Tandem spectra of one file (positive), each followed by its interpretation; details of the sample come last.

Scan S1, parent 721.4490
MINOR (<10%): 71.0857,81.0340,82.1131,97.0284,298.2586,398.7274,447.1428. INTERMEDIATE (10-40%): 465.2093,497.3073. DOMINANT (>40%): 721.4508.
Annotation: Fragments with one fitting formula: 97.0284 C5H5O2+, 81.0340 C5H5O+, 71.0857 C5H11+. No confident formula. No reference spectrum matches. RT = 14.7 min

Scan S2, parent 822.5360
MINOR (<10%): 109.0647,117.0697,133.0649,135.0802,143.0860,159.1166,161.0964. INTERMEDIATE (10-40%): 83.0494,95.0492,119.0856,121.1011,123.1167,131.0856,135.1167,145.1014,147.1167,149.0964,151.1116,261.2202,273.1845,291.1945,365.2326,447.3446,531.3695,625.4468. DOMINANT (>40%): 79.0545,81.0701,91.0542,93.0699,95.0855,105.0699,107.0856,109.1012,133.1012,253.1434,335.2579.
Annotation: Tentative composition C45H76NO12+. A better scan would help confirm this. RT = 14.3 min.
Peak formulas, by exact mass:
  625.4468 C39H61O6+
  531.3695 C32H51O6+
  365.2326 C21H33O5+
  335.2579 C21H35O3+
  291.1945 C18H27O3+
  273.1845 C18H25O2+
  253.1434 C14H21O4+
  161.0964 C11H13O+
  159.1166 C12H15+
  151.1116 C10H15O+
  149.0964 C10H13O+
  147.1167 C11H15+
  145.1014 C11H13+
  143.0860 C11H11+
  135.1167 C10H15+
  135.0802 C9H11O+
  133.1012 C10H13+
  133.0649 C9H9O+
  131.0856 C10H11+
  123.1167 C9H15+
  121.1011 C9H13+
  119.0856 C9H11+
  117.0697 C9H9+
  109.1012 C8H13+
  109.0647 C7H9O+
  107.0856 C8H11+
  105.0699 C8H9+
  95.0855 C7H11+
  95.0492 C6H7O+
  93.0699 C7H9+
  91.0542 C7H7+
  83.0494 C5H7O+
  81.0701 C6H9+
  79.0545 C6H7+

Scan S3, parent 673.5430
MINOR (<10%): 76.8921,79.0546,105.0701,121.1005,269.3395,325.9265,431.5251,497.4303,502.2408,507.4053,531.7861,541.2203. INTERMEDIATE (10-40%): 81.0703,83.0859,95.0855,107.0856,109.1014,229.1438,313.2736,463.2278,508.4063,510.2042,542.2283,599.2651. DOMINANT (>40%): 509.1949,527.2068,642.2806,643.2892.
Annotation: Tentative composition C38H74NO8+. What was isolated is the M+1 isotope of that ion. RT = 15.4 min

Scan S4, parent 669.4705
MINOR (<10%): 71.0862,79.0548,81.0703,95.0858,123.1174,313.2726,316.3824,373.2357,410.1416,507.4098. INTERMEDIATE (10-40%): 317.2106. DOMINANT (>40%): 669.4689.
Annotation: Fragments with one fitting formula: 123.1174 C9H15+, 95.0858 C7H11+, 81.0703 C6H9+, 79.0548 C6H7+, 71.0862 C5H11+. No confident formula. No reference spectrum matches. RT = 14.6 min

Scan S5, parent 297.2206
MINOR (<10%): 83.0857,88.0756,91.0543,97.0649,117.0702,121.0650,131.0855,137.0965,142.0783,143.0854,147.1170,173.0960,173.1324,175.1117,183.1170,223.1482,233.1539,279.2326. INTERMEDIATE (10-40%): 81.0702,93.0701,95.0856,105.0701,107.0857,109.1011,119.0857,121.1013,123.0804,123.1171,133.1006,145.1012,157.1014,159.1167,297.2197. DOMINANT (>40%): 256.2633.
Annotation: The ion is C21H29O+. RT = 14.4 min.
Peak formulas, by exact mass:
  297.2197 C21H29O+ (precursor)
  223.1482 C17H19+
  183.1170 C14H15+
  175.1117 C12H15O+
  173.1324 C13H17+
  173.0960 C12H13O+
  159.1167 C12H15+
  157.1014 C12H13+
  147.1170 C11H15+
  145.1012 C11H13+
  143.0854 C11H11+
  137.0965 C9H13O+
  133.1006 C10H13+
  131.0855 C10H11+
  123.1171 C9H15+
  123.0804 C8H11O+
  121.1013 C9H13+
  121.0650 C8H9O+
  119.0857 C9H11+
  117.0702 C9H9+
  109.1011 C8H13+
  107.0857 C8H11+
  105.0701 C8H9+
  97.0649 C6H9O+
  95.0856 C7H11+
  93.0701 C7H9+
  91.0543 C7H7+
  83.0857 C6H11+
  81.0702 C6H9+

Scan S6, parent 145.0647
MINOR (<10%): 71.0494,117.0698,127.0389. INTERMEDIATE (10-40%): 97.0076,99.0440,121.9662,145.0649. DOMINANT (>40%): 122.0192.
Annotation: Tentative composition C10H9O+. This ion alone may not settle the call. Much of the strong signal is not assigned to this ion. RT = 15.7 min

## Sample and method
Organism: Solanum lycopersicum
Instrument: Q Exactive
Study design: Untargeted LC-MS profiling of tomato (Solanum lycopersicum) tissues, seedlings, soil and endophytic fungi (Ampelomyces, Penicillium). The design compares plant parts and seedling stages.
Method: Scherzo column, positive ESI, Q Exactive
Extract: methanol-water (1:1)
Material: Leaves
Dataset: Tomato Endophyte Positive Mode
Accession: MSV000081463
